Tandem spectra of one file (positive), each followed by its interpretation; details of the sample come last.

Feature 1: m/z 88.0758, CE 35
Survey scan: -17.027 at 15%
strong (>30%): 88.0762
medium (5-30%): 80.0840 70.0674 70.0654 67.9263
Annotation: Likely formula C4H9NO ([M+H]+, ion C4H10NO+). (p = 0.84). Elutes at 18 s.
Candidates for C4H9NO [M+H]+, with the chance of each: 2-(1-Aziridinyl)ethanol, OCCN1CC1 (33%); 2-aminobut-3-en-2-ol, C=CC(C)(N)O (6%); 3-aminobut-3-en-2-ol, C=C(N)C(C)O (4%); other (57%)

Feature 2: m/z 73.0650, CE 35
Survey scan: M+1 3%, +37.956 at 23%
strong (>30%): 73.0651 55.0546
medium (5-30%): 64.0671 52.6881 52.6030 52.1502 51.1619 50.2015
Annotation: The ion is C4H9O+. (p = 0.99). Elutes at 14 s.
Candidates for C4H8O [M+H]+, with the chance of each: 2-methylpropanal, CC(C)C=O (11%); Butanone, CCC(C)=O (6%); Butanal, CCCC=O (3%); other (80%)

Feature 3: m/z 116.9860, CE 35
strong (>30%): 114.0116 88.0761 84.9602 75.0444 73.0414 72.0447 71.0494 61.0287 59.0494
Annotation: Reads as inorganic or metal-containing ion. A better scan would help confirm this. (p = 0.78) The spectrum may be mixed. Elutes at 13 s.

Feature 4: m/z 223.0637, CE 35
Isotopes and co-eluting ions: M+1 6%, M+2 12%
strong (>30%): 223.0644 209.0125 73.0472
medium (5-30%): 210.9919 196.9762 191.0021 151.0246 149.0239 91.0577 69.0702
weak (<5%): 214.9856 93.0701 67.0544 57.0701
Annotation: Reads as metal adduct ion. (p = 0.55). Elutes at 17 s.

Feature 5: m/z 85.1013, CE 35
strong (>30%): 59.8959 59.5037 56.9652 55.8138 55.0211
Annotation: Best ion formula, uncertain: C6H13+. Much of the strong signal is not assigned to this ion. The spectrum may be mixed. Elutes at 16 s.

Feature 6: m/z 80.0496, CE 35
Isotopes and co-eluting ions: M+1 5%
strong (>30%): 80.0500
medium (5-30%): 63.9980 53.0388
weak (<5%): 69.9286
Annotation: The ion is C5H6N+. Elutes at 15 s.

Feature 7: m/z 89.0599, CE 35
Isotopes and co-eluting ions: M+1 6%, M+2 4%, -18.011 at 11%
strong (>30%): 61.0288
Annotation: [M+H]+ of C4H8O2; a weak lead is Ethyl acetate, CCOC(C)=O or something close to it. (p = 0.51). Elutes at 16 s.
Candidates for C4H8O2 [M+H]+, with the chance of each: Ethyl acetate, CCOC(C)=O (48%); other (52%)

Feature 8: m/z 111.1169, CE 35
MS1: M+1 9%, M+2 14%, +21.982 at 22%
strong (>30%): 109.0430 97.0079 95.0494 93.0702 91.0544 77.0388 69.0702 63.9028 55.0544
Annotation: The ion is C8H15+. Much of the strong signal is not assigned to this ion. Elutes at 16 s.

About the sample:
Organism: Vibrio cholerae
Instrument: Thermo Fusion Orbitrap
Sample metadata: method: rp pos; strain: N16961 background; material: bacterial cells
Study: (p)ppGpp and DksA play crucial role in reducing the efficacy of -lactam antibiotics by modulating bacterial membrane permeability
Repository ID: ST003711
